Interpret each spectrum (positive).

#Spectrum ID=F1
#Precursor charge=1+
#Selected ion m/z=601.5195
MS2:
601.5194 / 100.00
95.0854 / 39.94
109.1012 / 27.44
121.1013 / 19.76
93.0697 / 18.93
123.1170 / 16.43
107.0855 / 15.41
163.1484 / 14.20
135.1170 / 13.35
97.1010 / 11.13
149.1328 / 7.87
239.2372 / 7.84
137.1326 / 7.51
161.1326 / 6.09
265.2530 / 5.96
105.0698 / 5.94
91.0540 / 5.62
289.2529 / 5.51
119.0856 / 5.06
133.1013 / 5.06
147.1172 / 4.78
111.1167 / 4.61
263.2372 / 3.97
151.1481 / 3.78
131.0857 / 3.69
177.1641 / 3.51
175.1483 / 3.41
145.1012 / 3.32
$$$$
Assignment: Ion C39H69O4+, likely [M+H-H2O]+ of C39H70O5; structure open. Retention time: 947 s.
Peaks: m/z 601.5194 C39H69O4+ (precursor); m/z 289.2529 C20H33O+; m/z 265.2530 C18H33O+; m/z 263.2372 C18H31O+; m/z 239.2372 C16H31O+; m/z 177.1641 C13H21+; m/z 175.1483 C13H19+; m/z 163.1484 C12H19+; m/z 161.1326 C12H17+; m/z 151.1481 C11H19+; m/z 149.1328 C11H17+; m/z 147.1172 C11H15+; m/z 145.1012 C11H13+; m/z 137.1326 C10H17+; m/z 135.1170 C10H15+; m/z 133.1013 C10H13+; m/z 131.0857 C10H11+; m/z 123.1170 C9H15+; m/z 121.1013 C9H13+; m/z 119.0856 C9H11+; m/z 111.1167 C8H15+; m/z 109.1012 C8H13+; m/z 107.0855 C8H11+; m/z 105.0698 C8H9+; m/z 97.1010 C7H13+; m/z 95.0854 C7H11+; m/z 93.0697 C7H9+; m/z 91.0540 C7H7+

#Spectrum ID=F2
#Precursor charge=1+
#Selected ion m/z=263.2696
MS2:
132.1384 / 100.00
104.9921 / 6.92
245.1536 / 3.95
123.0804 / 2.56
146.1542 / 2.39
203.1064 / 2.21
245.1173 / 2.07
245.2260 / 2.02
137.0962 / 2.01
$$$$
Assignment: Tentative composition C14H35N2O2+. Retention time: 948 s.
Peaks: m/z 132.1384 C7H18NO+

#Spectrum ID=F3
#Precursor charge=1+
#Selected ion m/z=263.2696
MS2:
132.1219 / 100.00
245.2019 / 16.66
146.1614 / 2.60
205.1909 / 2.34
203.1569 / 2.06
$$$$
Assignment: Tentative composition C14H35N2O2+. A better scan would help confirm this. Much of the strong signal is not assigned to this ion. Retention time: 949 s.

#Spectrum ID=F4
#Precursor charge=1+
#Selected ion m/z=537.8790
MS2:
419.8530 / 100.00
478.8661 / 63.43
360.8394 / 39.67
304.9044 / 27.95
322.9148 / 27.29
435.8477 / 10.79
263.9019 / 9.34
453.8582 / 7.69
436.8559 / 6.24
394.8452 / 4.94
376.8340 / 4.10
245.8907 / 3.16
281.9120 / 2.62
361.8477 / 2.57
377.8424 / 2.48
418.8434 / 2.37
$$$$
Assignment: Reads as inorganic or metal-containing ion. Retention time: 951 s.

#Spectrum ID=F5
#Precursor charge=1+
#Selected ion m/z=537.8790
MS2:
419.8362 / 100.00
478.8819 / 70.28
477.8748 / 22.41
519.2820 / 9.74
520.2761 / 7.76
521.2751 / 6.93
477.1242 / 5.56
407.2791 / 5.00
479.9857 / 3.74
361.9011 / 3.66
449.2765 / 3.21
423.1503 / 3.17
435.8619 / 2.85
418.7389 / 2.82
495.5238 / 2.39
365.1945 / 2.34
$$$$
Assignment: Reads as inorganic or metal-containing ion. Retention time: 951 s.

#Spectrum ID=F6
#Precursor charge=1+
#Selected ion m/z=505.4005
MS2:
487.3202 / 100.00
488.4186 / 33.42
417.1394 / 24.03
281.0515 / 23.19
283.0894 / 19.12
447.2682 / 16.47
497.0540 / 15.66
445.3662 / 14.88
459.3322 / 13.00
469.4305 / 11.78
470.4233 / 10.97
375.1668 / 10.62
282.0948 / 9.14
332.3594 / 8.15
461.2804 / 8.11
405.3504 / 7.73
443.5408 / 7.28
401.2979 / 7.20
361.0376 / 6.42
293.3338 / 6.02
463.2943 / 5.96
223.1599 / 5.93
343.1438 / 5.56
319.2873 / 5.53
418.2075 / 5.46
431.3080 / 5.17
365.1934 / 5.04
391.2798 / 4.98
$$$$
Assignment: Tentative composition C30H53N2O4+. A better scan would help confirm this. Retention time: 955 s.

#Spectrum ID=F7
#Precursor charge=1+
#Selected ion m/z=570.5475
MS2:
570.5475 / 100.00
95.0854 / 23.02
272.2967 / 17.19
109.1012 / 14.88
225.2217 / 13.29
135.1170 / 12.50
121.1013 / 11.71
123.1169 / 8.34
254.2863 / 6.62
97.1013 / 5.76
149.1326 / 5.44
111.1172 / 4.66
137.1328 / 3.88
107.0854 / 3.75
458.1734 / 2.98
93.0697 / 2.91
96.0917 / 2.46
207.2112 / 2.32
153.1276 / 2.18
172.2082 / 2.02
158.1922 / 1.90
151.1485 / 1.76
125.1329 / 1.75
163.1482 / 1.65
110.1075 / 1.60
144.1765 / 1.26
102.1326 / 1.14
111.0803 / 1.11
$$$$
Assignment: By mass alone: 163.1482 C12H19+, 153.1276 C10H17O+, 151.1485 C11H19+, 149.1326 C11H17+, 137.1328 C10H17+, 135.1170 C10H15+, 125.1329 C9H17+, 123.1169 C9H15+, 121.1013 C9H13+, 111.1172 C8H15+, 109.1012 C8H13+, 107.0854 C8H11+, 97.1013 C7H13+, 95.0854 C7H11+, 93.0697 C7H9+. Retention time: 955 s.

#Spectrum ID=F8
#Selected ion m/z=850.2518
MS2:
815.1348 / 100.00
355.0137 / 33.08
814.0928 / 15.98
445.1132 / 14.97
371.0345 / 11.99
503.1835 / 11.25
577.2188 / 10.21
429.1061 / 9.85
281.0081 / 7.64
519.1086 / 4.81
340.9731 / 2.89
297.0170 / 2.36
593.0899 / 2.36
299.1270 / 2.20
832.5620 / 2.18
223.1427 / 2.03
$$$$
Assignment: Reads as siloxane background ion. A better scan would help confirm this. Retention time: 959 s.

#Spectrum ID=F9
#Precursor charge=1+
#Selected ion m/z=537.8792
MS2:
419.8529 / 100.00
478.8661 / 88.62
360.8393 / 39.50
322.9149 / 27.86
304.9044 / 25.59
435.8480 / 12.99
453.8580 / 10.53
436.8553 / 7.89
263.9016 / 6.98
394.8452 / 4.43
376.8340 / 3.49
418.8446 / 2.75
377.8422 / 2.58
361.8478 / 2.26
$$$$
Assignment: Reads as inorganic or metal-containing ion. Retention time: 960 s.

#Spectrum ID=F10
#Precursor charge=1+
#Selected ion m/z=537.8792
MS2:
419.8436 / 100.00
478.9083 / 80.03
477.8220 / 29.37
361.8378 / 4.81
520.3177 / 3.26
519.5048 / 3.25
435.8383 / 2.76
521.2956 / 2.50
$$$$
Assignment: Reads as inorganic or metal-containing ion. Retention time: 960 s.

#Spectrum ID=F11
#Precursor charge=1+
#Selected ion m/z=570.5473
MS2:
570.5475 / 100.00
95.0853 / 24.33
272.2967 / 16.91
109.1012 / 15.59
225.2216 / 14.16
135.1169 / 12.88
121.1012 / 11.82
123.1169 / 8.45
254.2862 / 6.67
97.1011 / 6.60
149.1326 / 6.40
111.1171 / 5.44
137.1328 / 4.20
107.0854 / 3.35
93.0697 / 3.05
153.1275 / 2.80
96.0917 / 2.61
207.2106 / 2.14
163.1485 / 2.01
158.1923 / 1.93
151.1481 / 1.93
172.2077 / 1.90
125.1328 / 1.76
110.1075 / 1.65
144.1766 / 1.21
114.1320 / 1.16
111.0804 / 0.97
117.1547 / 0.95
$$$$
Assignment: By mass alone: 163.1485 C12H19+, 153.1275 C10H17O+, 151.1481 C11H19+, 149.1326 C11H17+, 137.1328 C10H17+, 135.1169 C10H15+, 125.1328 C9H17+, 123.1169 C9H15+, 121.1012 C9H13+, 111.1171 C8H15+, 109.1012 C8H13+, 107.0854 C8H11+, 97.1011 C7H13+, 95.0853 C7H11+, 93.0697 C7H9+. Retention time: 964 s.

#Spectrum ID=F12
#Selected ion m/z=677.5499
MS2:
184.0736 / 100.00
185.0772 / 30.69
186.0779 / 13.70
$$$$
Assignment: Tentative composition C37H76N2O6P+. The selected precursor is its M+2 isotope peak. Retention time: 964 s.

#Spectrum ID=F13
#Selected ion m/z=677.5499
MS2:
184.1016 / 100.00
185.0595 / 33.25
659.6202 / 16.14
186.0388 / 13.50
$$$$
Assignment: Reads as inorganic or metal-containing ion. A better scan would help confirm this. Retention time: 965 s.

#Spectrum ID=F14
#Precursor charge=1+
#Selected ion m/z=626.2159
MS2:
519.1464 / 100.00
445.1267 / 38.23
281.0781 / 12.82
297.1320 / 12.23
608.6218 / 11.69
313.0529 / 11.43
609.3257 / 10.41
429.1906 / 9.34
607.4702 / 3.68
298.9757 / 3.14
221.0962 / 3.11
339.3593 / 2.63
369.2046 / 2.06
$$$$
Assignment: Reads as siloxane background ion. A better scan would help confirm this. Retention time: 965 s.

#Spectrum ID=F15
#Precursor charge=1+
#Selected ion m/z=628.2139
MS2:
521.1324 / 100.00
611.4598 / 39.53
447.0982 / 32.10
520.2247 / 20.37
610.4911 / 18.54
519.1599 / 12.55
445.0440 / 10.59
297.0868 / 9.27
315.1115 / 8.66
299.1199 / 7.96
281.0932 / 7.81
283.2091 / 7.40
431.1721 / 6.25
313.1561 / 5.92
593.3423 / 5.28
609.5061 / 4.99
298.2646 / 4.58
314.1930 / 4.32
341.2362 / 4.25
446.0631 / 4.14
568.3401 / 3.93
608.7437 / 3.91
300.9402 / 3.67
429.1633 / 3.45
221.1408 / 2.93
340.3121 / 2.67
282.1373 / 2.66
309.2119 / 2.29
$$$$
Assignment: Reads as siloxane background ion. A better scan would help confirm this. Retention time: 967 s.

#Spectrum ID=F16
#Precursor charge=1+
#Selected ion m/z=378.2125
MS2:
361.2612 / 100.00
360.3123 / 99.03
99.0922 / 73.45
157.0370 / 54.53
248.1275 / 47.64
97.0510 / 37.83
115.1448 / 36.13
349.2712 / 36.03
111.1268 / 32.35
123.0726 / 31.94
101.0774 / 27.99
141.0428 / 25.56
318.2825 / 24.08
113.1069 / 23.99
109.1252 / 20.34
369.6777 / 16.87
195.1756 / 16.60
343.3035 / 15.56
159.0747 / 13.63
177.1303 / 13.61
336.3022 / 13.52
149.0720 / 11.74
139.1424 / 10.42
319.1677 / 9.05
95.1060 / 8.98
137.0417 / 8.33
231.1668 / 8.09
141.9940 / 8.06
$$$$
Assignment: Tentative composition C17H32NO8+. A better scan would help confirm this. Retention time: 967 s.

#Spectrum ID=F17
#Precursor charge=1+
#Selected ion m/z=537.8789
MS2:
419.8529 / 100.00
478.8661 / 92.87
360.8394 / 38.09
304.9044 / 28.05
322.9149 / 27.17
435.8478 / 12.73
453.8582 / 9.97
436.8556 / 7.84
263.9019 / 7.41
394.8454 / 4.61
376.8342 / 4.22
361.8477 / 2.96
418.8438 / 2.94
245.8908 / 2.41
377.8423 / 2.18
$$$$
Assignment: Reads as inorganic or metal-containing ion. Retention time: 970 s.

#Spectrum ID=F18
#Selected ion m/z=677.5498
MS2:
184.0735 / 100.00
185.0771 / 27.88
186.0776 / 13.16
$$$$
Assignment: Tentative composition C37H76N2O6P+. The selected precursor is its M+2 isotope peak. Retention time: 974 s.

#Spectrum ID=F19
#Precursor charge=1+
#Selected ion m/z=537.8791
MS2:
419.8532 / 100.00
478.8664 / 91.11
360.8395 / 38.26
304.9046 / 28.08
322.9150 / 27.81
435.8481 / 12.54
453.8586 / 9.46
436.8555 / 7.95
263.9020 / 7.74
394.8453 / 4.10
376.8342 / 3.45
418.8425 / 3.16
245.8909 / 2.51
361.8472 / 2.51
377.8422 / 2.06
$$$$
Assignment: Reads as inorganic or metal-containing ion. Retention time: 977 s.

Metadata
Sample origin: Homo sapiens
MS platform: LTQ Velos ETD
Study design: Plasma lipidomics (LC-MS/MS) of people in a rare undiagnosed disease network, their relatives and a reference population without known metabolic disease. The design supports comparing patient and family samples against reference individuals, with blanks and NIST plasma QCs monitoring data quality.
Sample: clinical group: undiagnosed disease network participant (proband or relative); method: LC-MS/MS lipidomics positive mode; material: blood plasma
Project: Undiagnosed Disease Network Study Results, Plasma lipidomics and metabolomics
